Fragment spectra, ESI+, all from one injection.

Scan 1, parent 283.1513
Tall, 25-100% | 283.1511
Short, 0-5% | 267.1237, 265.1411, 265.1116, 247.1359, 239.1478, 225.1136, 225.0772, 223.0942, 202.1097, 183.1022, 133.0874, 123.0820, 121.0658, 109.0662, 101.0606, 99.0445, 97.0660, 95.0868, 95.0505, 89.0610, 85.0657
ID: Best ion formula, uncertain: C13H24NaO5+. The call may need more than this one scan. It comes off at 1.3 min.

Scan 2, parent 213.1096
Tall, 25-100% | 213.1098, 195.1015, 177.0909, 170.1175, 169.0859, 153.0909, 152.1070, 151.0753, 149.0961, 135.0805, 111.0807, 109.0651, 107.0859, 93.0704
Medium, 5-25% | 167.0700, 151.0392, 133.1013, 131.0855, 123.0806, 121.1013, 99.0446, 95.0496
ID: Best ion formula, uncertain: C9H18NaO4+. The call may need more than this one scan. It comes off at 1.3 min.

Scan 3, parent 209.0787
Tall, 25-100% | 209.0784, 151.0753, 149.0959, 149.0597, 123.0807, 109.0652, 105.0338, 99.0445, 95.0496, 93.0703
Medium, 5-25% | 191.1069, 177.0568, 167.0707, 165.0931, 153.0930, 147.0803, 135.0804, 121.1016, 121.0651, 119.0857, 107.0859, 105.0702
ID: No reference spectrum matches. Formula candidates: C9H14NaO4+ (score 0.14, explains 78%). Low-mass fragments fit 167.0707 C9H11O3+, 109.0652 C7H9O+, 107.0859 C8H11+, 99.0445 C5H7O2+, 95.0496 C6H7O+, 93.0703 C7H9+. It comes off at 1.3 min.

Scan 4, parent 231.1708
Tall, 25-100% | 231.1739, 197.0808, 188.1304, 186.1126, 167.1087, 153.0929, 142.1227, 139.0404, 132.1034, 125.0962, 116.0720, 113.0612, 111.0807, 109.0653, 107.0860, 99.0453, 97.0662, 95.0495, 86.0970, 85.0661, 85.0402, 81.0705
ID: The ion is C11H23N2O3+. This scan alone may not settle the call. It comes off at 1.3 min.

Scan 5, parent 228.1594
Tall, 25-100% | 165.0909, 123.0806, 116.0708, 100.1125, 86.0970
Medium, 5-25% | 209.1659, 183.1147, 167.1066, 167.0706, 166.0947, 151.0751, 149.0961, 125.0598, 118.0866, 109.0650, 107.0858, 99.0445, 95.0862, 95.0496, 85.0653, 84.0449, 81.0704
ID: Ion C12H22NO3+, likely [M+H]+ of C12H21NO3; structure open. It comes off at 1.3 min.
Assigned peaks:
  81.0704 C6H9+
  84.0449 C4H6NO+
  85.0653 C5H9O+
  86.0970 C5H12N+
  95.0496 C6H7O+
  95.0862 C7H11+
  99.0445 C5H7O2+
  100.1125 C6H14N+
  107.0858 C8H11+
  109.0650 C7H9O+
  116.0708 C5H10NO2+
  118.0866 C5H12NO2+
  125.0598 C7H9O2+
  151.0751 C9H11O2+ (C3H11NO lost)
  165.0909 C10H13O2+ (C2H9NO lost)
  167.1066 C10H15O2+ (C2H7NO lost)

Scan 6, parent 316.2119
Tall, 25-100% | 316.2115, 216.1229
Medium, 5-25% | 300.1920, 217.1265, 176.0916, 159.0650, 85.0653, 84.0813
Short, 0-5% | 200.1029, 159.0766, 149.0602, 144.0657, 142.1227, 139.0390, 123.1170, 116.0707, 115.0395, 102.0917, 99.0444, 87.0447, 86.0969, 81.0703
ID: [M+H]+ of C16H29NO5; best candidate, uncertain: COC(=O)CCC(=O)OCCN1C(C)(C)CC(O)CC1(C)C. It comes off at 1.3 min.
Possible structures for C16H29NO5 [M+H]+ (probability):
  COC(=O)CCC(=O)OCCN1C(C)(C)CC(O)CC1(C)C 0.63
  C=C(CC(=O)OC)OOCCN1C(C)(C)CC(O)CC1(C)C 0.06
  COC(=O)CCC(=O)OCCN1C(C)(C)CCC(O)C1(C)C 0.03
  not listed 0.28
Assigned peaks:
  84.0813 C5H10N+
  85.0653 C5H9O+
  86.0969 C5H12N+
  99.0444 C5H7O2+
  102.0917 C5H12NO+
  115.0395 C5H7O3+
  116.0707 C5H10NO2+
  123.1170 C9H15+
  139.0390 C7H7O3+
  142.1227 C8H16NO+
  149.0602 C9H9O2+
  159.0650 C7H11O4+
  176.0916 C7H14NO4+
  216.1229 C10H18NO4+
  316.2115 C16H30NO5+ (precursor)

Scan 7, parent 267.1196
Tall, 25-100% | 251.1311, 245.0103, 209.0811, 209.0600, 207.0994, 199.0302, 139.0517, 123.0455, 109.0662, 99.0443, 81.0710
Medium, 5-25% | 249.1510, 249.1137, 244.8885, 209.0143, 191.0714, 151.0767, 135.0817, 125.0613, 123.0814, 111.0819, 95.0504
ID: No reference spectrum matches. Formula: undetermined. Precursor loses C2H4O2 to 207.0994. Low-mass fragments fit 99.0443 C5H7O2+. It comes off at 1.3 min.

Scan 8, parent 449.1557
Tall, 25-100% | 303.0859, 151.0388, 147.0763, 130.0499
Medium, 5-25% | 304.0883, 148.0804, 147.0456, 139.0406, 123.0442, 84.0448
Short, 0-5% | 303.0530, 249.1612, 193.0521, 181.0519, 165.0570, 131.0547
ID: Ion C21H25N2O9+, likely [M+H]+ of C21H24N2O9; structure open. It comes off at 1.3 min.
Possible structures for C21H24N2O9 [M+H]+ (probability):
  NC(=O)CCC(NCc1c(O)cc(O)c2c1OC(c1ccc(O)c(O)c1)C(O)C2)C(=O)O (in silico) 0.15
  not listed 0.85
Assigned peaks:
  84.0448 C4H6NO+
  123.0442 C7H7O2+
  130.0499 C5H8NO3+
  147.0763 C5H11N2O3+
  151.0388 C8H7O3+
  303.0859 C16H15O6+

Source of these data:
Sample origin: Homo sapiens
Instrument: Q Exactive
Preparation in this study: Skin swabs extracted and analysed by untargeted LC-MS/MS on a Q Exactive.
Run details: material: skin swab
Data set: MS Person Group 2
